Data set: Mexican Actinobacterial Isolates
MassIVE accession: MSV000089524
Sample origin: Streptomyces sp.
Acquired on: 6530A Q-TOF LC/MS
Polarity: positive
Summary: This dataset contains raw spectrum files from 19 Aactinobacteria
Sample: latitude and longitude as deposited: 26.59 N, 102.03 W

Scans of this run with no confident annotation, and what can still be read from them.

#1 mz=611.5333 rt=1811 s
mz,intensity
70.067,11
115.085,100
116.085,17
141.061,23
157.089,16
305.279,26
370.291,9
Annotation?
Likely formula C36H70N2O5 ([M+H]+, ion C36H71N2O5+). A better scan would help confirm this.
Peak formulas, by exact mass: 370.291 C21H40NO4+ | 305.279 C16H37N2O3+ | 115.085 C5H11N2O+
Structure candidates for C36H70N2O5 [M+H]+, most likely first: CCCCCCCCCCCCCCCC(=O)OC(CCCCCCC)CCCCCCC(=O)NC(CCCN)C(=O)O (8%) | CCCCCCCCCCCCCCCC(=O)OC(CCCCCCCCCCCC)CC(=O)NC(CCCN)C(=O)O (in silico) (5%) | not listed (87%)

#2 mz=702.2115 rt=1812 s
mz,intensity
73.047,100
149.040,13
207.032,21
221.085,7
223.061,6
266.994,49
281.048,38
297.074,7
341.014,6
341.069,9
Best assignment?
Likely siloxane background ion.

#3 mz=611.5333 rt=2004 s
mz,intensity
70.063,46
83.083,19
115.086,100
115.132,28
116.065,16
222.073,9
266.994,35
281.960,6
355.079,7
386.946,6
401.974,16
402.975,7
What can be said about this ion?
Best ion formula, uncertain: C36H71N2O5+.

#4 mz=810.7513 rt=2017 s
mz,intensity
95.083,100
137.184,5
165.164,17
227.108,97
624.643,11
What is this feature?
Best ion formula, uncertain: C50H100NO6+.

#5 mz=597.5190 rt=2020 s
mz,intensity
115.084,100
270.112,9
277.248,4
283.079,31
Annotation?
Ion formula C35H69N2O5+; adduct and structure open. A better scan would help confirm this.

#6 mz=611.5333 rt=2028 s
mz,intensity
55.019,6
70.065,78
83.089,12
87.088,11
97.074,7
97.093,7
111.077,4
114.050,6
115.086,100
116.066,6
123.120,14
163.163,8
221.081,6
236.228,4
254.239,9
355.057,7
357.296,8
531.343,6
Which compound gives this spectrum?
Likely formula C36H70N2O5 ([M+H]+, ion C36H71N2O5+). A better scan would help confirm this.
Peak formulas, by exact mass: 357.296 C21H41O4+ | 221.081 C12H13O4+ | 115.086 C5H11N2O+ | 70.065 C4H8N+ | 55.019 C3H3O+
Structure candidates for C36H70N2O5 [M+H]+, most likely first: CCCCCCCCCCCCCCCC(=O)OC(CCCCCCC)CCCCCCC(=O)NC(CCCN)C(=O)O (8%) | CCCCCCCCCCCCCCCC(=O)OC(CCCCCCCCCCCC)CC(=O)NC(CCCN)C(=O)O (in silico) (6%) | not listed (86%)

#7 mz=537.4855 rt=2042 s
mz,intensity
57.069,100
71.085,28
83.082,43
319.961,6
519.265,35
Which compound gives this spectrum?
Small ions: 71.085 C5H11+, 57.069 C4H9+. Formula: undetermined. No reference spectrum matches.

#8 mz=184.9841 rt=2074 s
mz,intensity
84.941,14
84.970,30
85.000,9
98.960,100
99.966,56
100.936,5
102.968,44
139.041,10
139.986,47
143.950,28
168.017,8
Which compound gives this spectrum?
Likely inorganic or metal-containing ion. A better scan would help confirm this.

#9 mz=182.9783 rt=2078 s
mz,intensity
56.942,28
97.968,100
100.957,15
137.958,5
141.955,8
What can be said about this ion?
Likely inorganic or metal-containing ion.

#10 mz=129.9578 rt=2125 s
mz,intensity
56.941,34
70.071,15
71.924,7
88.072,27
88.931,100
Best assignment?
Likely inorganic or metal-containing ion.

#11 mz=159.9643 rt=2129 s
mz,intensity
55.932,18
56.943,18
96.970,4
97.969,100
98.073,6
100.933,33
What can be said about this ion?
Likely inorganic or metal-containing ion.

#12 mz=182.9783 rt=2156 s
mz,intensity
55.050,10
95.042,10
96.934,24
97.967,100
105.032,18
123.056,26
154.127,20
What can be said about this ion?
Likely inorganic or metal-containing ion. A better scan would help confirm this.

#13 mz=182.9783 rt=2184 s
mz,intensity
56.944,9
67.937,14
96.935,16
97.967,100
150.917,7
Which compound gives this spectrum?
Likely inorganic or metal-containing ion. A better scan would help confirm this.

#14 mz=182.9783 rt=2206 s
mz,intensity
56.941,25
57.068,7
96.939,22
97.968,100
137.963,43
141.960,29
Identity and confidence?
Likely inorganic or metal-containing ion.

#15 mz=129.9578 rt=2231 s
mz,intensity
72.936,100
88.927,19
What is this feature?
Reads as iron adduct ion (FeH2N4O+). A better scan would help confirm this.

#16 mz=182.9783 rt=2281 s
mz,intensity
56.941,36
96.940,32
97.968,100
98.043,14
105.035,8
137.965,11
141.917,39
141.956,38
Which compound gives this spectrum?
Likely inorganic or metal-containing ion. A better scan would help confirm this.

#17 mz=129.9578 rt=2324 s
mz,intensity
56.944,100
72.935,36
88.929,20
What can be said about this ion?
Likely inorganic or metal-containing ion. A better scan would help confirm this.

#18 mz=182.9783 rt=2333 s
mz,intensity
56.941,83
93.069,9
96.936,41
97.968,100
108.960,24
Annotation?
Likely inorganic or metal-containing ion. A better scan would help confirm this.

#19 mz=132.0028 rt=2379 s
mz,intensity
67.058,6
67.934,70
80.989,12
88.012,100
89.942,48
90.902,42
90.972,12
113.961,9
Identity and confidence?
Likely inorganic or metal-containing ion. A better scan would help confirm this.

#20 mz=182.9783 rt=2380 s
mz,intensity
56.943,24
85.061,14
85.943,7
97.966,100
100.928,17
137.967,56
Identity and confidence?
Likely inorganic or metal-containing ion. A better scan would help confirm this.

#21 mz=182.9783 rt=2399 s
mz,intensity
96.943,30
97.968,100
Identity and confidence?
Likely inorganic or metal-containing ion. A better scan would help confirm this.
